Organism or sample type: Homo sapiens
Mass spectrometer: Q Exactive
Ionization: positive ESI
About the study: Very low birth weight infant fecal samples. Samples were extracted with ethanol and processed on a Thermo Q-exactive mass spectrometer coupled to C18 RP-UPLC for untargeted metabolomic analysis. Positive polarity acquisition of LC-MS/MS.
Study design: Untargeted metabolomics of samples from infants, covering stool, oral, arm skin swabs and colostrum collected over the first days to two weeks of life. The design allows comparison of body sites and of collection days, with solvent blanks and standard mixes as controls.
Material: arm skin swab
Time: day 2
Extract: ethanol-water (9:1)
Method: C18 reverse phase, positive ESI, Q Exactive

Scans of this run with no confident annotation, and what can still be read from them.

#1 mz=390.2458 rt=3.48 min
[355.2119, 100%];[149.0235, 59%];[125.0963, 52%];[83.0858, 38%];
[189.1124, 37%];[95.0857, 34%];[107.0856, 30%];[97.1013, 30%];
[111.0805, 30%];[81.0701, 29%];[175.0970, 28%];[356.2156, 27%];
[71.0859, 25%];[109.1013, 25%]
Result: Low-mass fragments fit 109.1013 C8H13+, 107.0856 C8H11+, 97.1013 C7H13+, 95.0857 C7H11+, 83.0858 C6H11+, 81.0701 C6H9+, 71.0859 C5H11+.

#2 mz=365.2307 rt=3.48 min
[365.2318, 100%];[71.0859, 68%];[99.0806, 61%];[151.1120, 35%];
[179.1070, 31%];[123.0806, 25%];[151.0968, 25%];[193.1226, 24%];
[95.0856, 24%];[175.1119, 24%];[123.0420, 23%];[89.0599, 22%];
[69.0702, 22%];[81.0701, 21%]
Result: Ion formula probably C21H33O5+. A better scan would help confirm this.
Annotated peaks: m/z 365.2318 C21H33O5+ precursor; m/z 193.1226 C12H17O2+; m/z 179.1070 C11H15O2+; m/z 175.1119 C12H15O+; m/z 151.1120 C10H15O+; m/z 151.0968 C6H15O4+; m/z 99.0806 C6H11O+; m/z 95.0856 C7H11+; m/z 81.0701 C6H9+; m/z 71.0859 C5H11+; m/z 69.0702 C5H9+

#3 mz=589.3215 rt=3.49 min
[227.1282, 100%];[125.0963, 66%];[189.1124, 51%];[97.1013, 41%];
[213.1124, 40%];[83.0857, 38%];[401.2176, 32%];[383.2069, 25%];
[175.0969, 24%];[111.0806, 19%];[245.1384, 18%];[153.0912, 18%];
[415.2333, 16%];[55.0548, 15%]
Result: Ion formula probably C29H49O12+.
Annotated peaks: m/z 415.2333 C21H35O8+; m/z 401.2176 C20H33O8+; m/z 383.2069 C20H31O7+; m/z 245.1384 C12H21O5+; m/z 227.1282 C12H19O4+; m/z 213.1124 C11H17O4+; m/z 189.1124 C9H17O4+; m/z 175.0969 C8H15O4+; m/z 153.0912 C9H13O2+; m/z 111.0806 C7H11O+; m/z 97.1013 C7H13+; m/z 83.0857 C6H11+; m/z 55.0548 C4H7+

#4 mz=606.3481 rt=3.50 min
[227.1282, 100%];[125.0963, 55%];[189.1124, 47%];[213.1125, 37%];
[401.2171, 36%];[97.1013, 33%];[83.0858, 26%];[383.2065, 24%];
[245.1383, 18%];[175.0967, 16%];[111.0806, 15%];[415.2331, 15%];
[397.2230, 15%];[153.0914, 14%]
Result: Ion formula probably C29H52NO12+.
Annotated peaks: m/z 415.2331 C21H35O8+; m/z 401.2171 C20H33O8+; m/z 397.2230 C21H33O7+; m/z 383.2065 C20H31O7+; m/z 245.1383 C12H21O5+; m/z 227.1282 C12H19O4+; m/z 213.1125 C11H17O4+; m/z 189.1124 C9H17O4+; m/z 175.0967 C8H15O4+; m/z 153.0914 C9H13O2+; m/z 111.0806 C7H11O+; m/z 97.1013 C7H13+; m/z 83.0858 C6H11+

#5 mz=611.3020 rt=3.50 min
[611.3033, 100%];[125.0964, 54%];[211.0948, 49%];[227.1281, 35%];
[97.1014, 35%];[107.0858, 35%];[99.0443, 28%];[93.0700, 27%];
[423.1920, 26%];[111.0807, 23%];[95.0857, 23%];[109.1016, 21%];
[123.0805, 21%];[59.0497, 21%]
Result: Ion formula probably C29H48NaO12+.
Annotated peaks: m/z 611.3033 C29H48NaO12+ precursor; m/z 227.1281 C12H19O4+; m/z 211.0948 C9H16NaO4+; m/z 111.0807 C7H11O+; m/z 109.1016 C8H13+; m/z 107.0858 C8H11+; m/z 99.0443 C5H7O2+; m/z 97.1014 C7H13+; m/z 95.0857 C7H11+; m/z 93.0700 C7H9+; m/z 59.0497 C3H7O+

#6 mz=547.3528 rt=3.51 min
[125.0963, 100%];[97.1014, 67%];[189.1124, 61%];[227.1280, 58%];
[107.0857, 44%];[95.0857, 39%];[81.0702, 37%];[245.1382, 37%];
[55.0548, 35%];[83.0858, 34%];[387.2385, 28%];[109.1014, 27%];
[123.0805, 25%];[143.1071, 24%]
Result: Ranked ion formulas (unconfirmed): C27H52N2O7P+, score 0.10. Low-mass fragments fit 143.1071 C8H15O2+, 109.1014 C8H13+, 107.0857 C8H11+, 97.1014 C7H13+, 95.0857 C7H11+, 83.0858 C6H11+, 81.0702 C6H9+, 55.0548 C4H7+.

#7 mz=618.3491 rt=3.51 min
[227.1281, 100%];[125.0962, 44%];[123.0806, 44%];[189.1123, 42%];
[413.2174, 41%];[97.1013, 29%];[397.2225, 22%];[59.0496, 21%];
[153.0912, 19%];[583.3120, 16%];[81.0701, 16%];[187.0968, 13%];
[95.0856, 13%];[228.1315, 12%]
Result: Ranked ion formulas (unconfirmed): C30H52NO12+, score 0.59. Assuming C30H52NO12+: fragments: 583.3120 C30H47O11+, 413.2174 C21H33O8+, 397.2225 C21H33O7+, 227.1281 C12H19O4+, 189.1123 C9H17O4+, 187.0968 C9H15O4+, 153.0912 C9H13O2+, 97.1013 C7H13+, 95.0856 C7H11+, 81.0701 C6H9+, 59.0496 C3H7O+. Mass differences fit H2O + NH3 to 583.3120.

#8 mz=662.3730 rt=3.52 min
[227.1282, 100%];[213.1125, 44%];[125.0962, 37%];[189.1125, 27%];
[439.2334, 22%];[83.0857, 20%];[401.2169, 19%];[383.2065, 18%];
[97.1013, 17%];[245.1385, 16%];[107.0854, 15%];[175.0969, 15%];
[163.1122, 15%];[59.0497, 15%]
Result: Ion formula probably C32H56NO13+.
Annotated peaks: m/z 439.2334 C23H35O8+; m/z 401.2169 C20H33O8+; m/z 383.2065 C20H31O7+; m/z 245.1385 C12H21O5+; m/z 227.1282 C12H19O4+; m/z 213.1125 C11H17O4+; m/z 189.1125 C9H17O4+; m/z 175.0969 C8H15O4+; m/z 163.1122 C11H15O+; m/z 107.0854 C8H11+; m/z 97.1013 C7H13+; m/z 83.0857 C6H11+; m/z 59.0497 C3H7O+

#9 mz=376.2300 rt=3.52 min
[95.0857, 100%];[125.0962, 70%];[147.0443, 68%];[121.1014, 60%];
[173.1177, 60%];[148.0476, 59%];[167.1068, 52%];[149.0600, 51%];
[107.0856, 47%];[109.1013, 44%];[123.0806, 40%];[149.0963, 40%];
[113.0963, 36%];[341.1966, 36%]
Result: Ranked ion formulas (unconfirmed): C16H35NNaO7+, score 0.77. Top candidate: [M+Na]+ of C16H35NO7. Assuming C16H35NNaO7+: fragments: 173.1177 C9H17O3+, 167.1068 C10H15O2+, 149.0963 C10H13O+, 149.0600 C9H9O2+, 147.0443 C9H7O2+, 121.1014 C9H13+, 113.0963 C7H13O+, 109.1013 C8H13+, 107.0856 C8H11+, 95.0857 C7H11+.

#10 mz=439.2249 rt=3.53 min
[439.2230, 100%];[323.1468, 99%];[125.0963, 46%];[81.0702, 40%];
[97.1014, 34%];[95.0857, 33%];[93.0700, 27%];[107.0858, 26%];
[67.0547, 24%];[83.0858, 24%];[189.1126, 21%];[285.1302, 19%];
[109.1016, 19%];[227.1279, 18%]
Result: Low-mass fragments fit 109.1016 C8H13+, 107.0858 C8H11+, 97.1014 C7H13+, 95.0857 C7H11+, 93.0700 C7H9+, 83.0858 C6H11+, 81.0702 C6H9+, 67.0547 C5H7+.

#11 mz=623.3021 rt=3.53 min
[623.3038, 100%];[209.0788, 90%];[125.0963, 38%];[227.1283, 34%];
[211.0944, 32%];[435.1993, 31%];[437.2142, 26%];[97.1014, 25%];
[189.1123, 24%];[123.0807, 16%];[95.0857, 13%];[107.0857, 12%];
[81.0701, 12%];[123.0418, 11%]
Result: Ion formula probably C30H48NaO12+.
Annotated peaks: m/z 623.3038 C30H48NaO12+ precursor; m/z 437.2142 C21H34NaO8+; m/z 435.1993 C21H32NaO8+; m/z 227.1283 C12H19O4+; m/z 211.0944 C9H16NaO4+; m/z 209.0788 C9H14NaO4+; m/z 189.1123 C9H17O4+; m/z 123.0418 C5H8NaO2+; m/z 107.0857 C8H11+; m/z 97.1014 C7H13+; m/z 95.0857 C7H11+; m/z 81.0701 C6H9+

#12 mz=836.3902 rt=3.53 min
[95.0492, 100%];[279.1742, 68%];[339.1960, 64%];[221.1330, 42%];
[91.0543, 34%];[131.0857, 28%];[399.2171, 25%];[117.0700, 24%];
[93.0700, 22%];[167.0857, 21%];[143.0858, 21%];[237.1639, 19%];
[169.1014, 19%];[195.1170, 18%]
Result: Low-mass fragments fit 169.1014 C13H13+, 143.0858 C11H11+, 131.0857 C10H11+, 117.0700 C9H9+, 93.0700 C7H9+, 91.0543 C7H7+. Possible markers: 91.0543 (benzyl or tropylium).

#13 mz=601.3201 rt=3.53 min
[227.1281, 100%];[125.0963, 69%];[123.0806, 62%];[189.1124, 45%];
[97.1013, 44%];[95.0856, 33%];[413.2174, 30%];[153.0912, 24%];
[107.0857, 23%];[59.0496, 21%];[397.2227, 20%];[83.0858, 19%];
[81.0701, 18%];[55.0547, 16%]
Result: Ion C30H49O12+, likely [M+H]+ of C30H48O12; structure open. A better scan would help confirm this.
Annotated peaks: m/z 413.2174 C21H33O8+; m/z 397.2227 C21H33O7+; m/z 227.1281 C12H19O4+; m/z 189.1124 C9H17O4+; m/z 153.0912 C9H13O2+; m/z 107.0857 C8H11+; m/z 97.1013 C7H13+; m/z 95.0856 C7H11+; m/z 83.0858 C6H11+; m/z 81.0701 C6H9+; m/z 59.0496 C3H7O+; m/z 55.0547 C4H7+

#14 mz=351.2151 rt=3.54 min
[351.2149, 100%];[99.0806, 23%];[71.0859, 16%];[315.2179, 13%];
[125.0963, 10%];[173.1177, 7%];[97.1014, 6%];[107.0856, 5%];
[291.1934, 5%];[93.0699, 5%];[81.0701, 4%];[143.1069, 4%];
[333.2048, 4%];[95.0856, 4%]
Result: Ion C18H32NaO5+, likely [M+Na]+ of C18H32O5; structure open. A better scan would help confirm this.
Annotated peaks: m/z 351.2149 C18H32NaO5+ precursor; m/z 333.2048 C18H30NaO4+ (loss of H2O); m/z 315.2179 C17H31O5+ (loss of CHNa); m/z 291.1934 C16H28NaO3+ (loss of C2H4O2); m/z 173.1177 C9H17O3+; m/z 143.1069 C8H15O2+; m/z 107.0856 C8H11+; m/z 99.0806 C6H11O+; m/z 97.1014 C7H13+; m/z 95.0856 C7H11+; m/z 93.0699 C7H9+; m/z 81.0701 C6H9+; m/z 71.0859 C5H11+

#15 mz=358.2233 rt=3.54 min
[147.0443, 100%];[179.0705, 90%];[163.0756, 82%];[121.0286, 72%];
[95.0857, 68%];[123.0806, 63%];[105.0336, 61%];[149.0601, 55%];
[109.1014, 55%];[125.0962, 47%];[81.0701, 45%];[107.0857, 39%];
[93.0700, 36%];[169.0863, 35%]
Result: Ion formula probably C18H32NO6+. This ion alone may not settle the call.
Annotated peaks: m/z 179.0705 C10H11O3+; m/z 169.0863 C9H13O3+; m/z 163.0756 C10H11O2+; m/z 149.0601 C9H9O2+; m/z 147.0443 C9H7O2+; m/z 121.0286 C7H5O2+; m/z 109.1014 C8H13+; m/z 107.0857 C8H11+; m/z 105.0336 C7H5O+; m/z 95.0857 C7H11+; m/z 93.0700 C7H9+; m/z 81.0701 C6H9+

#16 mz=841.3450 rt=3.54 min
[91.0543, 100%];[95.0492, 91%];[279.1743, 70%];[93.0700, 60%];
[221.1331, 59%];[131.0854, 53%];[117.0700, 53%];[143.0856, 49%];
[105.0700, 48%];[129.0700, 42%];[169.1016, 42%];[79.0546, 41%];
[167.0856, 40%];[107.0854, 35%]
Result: Low-mass fragments fit 169.1016 C13H13+, 143.0856 C11H11+, 131.0854 C10H11+, 129.0700 C10H9+, 117.0700 C9H9+, 107.0854 C8H11+, 105.0700 C8H9+, 93.0700 C7H9+, 91.0543 C7H7+, 79.0546 C6H7+. Possible markers: 91.0543 (benzyl or tropylium).

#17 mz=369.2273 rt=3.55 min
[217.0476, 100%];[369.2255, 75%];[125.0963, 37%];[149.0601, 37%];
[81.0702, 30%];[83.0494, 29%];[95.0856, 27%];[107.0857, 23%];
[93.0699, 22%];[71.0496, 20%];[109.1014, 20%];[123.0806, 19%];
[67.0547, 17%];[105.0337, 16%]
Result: Ion formula probably C18H34NaO6+. This ion alone may not settle the call.
Annotated peaks: m/z 369.2255 C18H34NaO6+ precursor; m/z 149.0601 C9H9O2+; m/z 109.1014 C8H13+; m/z 107.0857 C8H11+; m/z 105.0337 C7H5O+; m/z 95.0856 C7H11+; m/z 93.0699 C7H9+; m/z 83.0494 C5H7O+; m/z 81.0702 C6H9+; m/z 71.0496 C4H7O+; m/z 67.0547 C5H7+

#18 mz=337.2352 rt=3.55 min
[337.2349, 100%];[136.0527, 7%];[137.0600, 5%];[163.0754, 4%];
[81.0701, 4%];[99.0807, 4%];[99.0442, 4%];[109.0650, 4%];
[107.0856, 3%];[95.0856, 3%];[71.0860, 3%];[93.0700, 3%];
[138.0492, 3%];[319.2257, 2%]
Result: Ion C18H34NaO4+, likely [M+Na]+ of C18H34O4; structure open. A better scan would help confirm this.
Annotated peaks: m/z 337.2349 C18H34NaO4+ precursor; m/z 319.2257 C18H32NaO3+ (loss of H2O); m/z 137.0600 C8H9O2+; m/z 109.0650 C7H9O+; m/z 107.0856 C8H11+; m/z 99.0807 C6H11O+; m/z 99.0442 C5H7O2+; m/z 95.0856 C7H11+; m/z 93.0700 C7H9+; m/z 81.0701 C6H9+; m/z 71.0860 C5H11+

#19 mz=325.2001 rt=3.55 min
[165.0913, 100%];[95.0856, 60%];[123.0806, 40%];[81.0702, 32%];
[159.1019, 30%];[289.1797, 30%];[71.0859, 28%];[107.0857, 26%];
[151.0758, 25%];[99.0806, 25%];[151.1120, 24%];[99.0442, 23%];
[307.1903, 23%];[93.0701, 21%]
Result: Ion formula probably C18H29O5+. A better scan would help confirm this.
Annotated peaks: m/z 307.1903 C18H27O4+ (loss of H2O); m/z 289.1797 C18H25O3+ (loss of 2 H2O); m/z 165.0913 C10H13O2+; m/z 159.1019 C8H15O3+; m/z 151.1120 C10H15O+; m/z 151.0758 C9H11O2+; m/z 107.0857 C8H11+; m/z 99.0806 C6H11O+; m/z 99.0442 C5H7O2+; m/z 95.0856 C7H11+; m/z 93.0701 C7H9+; m/z 81.0702 C6H9+; m/z 71.0859 C5H11+

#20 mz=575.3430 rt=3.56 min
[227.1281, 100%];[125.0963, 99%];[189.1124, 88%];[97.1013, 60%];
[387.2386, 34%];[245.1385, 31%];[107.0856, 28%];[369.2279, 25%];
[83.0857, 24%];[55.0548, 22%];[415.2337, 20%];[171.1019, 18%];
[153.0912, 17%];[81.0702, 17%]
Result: Ion formula probably C29H51O11+.
Annotated peaks: m/z 415.2337 C21H35O8+; m/z 387.2386 C20H35O7+; m/z 369.2279 C20H33O6+; m/z 245.1385 C12H21O5+; m/z 227.1281 C12H19O4+; m/z 189.1124 C9H17O4+; m/z 171.1019 C9H15O3+; m/z 153.0912 C9H13O2+; m/z 107.0856 C8H11+; m/z 97.1013 C7H13+; m/z 83.0857 C6H11+; m/z 81.0702 C6H9+; m/z 55.0548 C4H7+

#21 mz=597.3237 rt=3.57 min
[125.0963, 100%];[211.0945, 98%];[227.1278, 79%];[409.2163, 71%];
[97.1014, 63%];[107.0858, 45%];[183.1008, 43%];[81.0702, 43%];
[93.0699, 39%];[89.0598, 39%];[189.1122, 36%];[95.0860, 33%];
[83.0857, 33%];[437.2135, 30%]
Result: Ion formula probably C29H50NaO11+.
Annotated peaks: m/z 437.2135 C21H34NaO8+; m/z 227.1278 C12H19O4+; m/z 211.0945 C9H16NaO4+; m/z 189.1122 C9H17O4+; m/z 183.1008 C10H15O3+; m/z 107.0858 C8H11+; m/z 97.1014 C7H13+; m/z 95.0860 C7H11+; m/z 93.0699 C7H9+; m/z 89.0598 C4H9O2+; m/z 83.0857 C6H11+; m/z 81.0702 C6H9+

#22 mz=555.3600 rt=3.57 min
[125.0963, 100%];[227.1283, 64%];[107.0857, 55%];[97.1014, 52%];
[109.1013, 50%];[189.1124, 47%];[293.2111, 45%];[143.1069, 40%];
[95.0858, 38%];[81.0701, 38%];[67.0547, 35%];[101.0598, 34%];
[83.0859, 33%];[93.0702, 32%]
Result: Ranked ion formulas (unconfirmed): C34H52O4P+, score 0.23. Low-mass fragments fit 109.1013 C8H13+, 107.0857 C8H11+, 97.1014 C7H13+, 95.0858 C7H11+, 93.0702 C7H9+, 83.0859 C6H11+, 81.0701 C6H9+, 67.0547 C5H7+.

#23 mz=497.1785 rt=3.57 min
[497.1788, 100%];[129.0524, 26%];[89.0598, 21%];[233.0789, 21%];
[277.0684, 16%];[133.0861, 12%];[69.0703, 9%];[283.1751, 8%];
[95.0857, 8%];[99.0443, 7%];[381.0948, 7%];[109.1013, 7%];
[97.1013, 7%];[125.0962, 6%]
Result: Ion C25H30NaO9+, likely [M+Na]+ of C25H30O9; structure open. A better scan would help confirm this.
Annotated peaks: m/z 497.1788 C25H30NaO9+ precursor; m/z 381.0948 C19H18NaO7+; m/z 277.0684 C12H14NaO6+; m/z 233.0789 C11H14NaO4+; m/z 133.0861 C6H13O3+; m/z 129.0524 C4H10NaO3+; m/z 109.1013 C8H13+; m/z 99.0443 C5H7O2+; m/z 97.1013 C7H13+; m/z 95.0857 C7H11+; m/z 89.0598 C4H9O2+; m/z 69.0703 C5H9+

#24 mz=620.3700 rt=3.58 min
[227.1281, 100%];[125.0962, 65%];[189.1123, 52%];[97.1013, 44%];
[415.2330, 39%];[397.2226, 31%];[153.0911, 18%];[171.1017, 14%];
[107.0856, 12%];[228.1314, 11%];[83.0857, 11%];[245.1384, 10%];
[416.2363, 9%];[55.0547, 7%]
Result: Low-mass fragments fit 107.0856 C8H11+, 97.1013 C7H13+, 83.0857 C6H11+, 55.0547 C4H7+.

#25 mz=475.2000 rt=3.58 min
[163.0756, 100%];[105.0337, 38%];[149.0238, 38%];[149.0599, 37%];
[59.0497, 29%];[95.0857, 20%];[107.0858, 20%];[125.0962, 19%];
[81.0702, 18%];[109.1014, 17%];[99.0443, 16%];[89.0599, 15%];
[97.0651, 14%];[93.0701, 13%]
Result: Ion C25H31O9+, likely [M+H]+ of C25H30O9; structure open.
Ranked candidates for C25H30O9 [M+H]+: O=C(OCCOCCOCCOCCOCCOC(=O)c1ccccc1)C(=O)c1ccccc1: 0.16; not listed: 0.84
Annotated peaks: m/z 163.0756 C10H11O2+; m/z 149.0599 C9H9O2+; m/z 149.0238 C8H5O3+; m/z 109.1014 C8H13+; m/z 107.0858 C8H11+; m/z 105.0337 C7H5O+; m/z 99.0443 C5H7O2+; m/z 97.0651 C6H9O+; m/z 95.0857 C7H11+; m/z 93.0701 C7H9+; m/z 89.0599 C4H9O2+; m/z 81.0702 C6H9+; m/z 59.0497 C3H7O+

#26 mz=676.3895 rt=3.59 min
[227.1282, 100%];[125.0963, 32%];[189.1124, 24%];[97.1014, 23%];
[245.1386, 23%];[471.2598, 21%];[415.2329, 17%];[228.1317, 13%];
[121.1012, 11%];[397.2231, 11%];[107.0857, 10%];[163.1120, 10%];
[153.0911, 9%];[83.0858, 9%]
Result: Ranked ion formulas (unconfirmed): C33H58NO13+, score 0.38. Low-mass fragments fit 163.1120 C11H15O+, 121.1012 C9H13+, 107.0857 C8H11+, 97.1014 C7H13+, 83.0858 C6H11+.

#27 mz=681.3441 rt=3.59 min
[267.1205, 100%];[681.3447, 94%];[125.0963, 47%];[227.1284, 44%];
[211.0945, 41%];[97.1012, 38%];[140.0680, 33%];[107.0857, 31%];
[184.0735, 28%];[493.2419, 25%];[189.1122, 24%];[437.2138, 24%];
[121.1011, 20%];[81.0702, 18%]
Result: Ranked ion formulas (unconfirmed): C33H54NaO13+, score 0.09. Low-mass fragments fit 121.1011 C9H13+, 107.0857 C8H11+, 97.1012 C7H13+, 81.0702 C6H9+.

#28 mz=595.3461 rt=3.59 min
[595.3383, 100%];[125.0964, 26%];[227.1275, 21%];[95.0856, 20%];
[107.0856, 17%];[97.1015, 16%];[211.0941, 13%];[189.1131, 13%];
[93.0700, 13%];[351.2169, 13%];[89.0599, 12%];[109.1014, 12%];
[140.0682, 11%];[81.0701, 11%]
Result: Ranked ion formulas (unconfirmed): C30H52NaO10+, score 0.09. Low-mass fragments fit 109.1014 C8H13+, 107.0856 C8H11+, 97.1015 C7H13+, 95.0856 C7H11+, 93.0700 C7H9+, 89.0599 C4H9O2+, 81.0701 C6H9+. Possible markers: 89.0599 (polyethylene glycol unit).

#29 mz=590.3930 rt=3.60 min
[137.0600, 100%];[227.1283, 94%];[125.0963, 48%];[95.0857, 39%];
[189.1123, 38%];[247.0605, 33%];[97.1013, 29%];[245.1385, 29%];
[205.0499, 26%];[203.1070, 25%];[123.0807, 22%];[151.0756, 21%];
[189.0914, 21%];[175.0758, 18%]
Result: Ion formula probably C30H56NO10+. This ion alone may not settle the call.
Annotated peaks: m/z 247.0605 C13H11O5+; m/z 245.1385 C12H21O5+; m/z 227.1283 C12H19O4+; m/z 205.0499 C11H9O4+; m/z 203.1070 C13H15O2+; m/z 189.1123 C9H17O4+; m/z 189.0914 C12H13O2+; m/z 175.0758 C11H11O2+; m/z 151.0756 C9H11O2+; m/z 137.0600 C8H9O2+; m/z 97.1013 C7H13+; m/z 95.0857 C7H11+
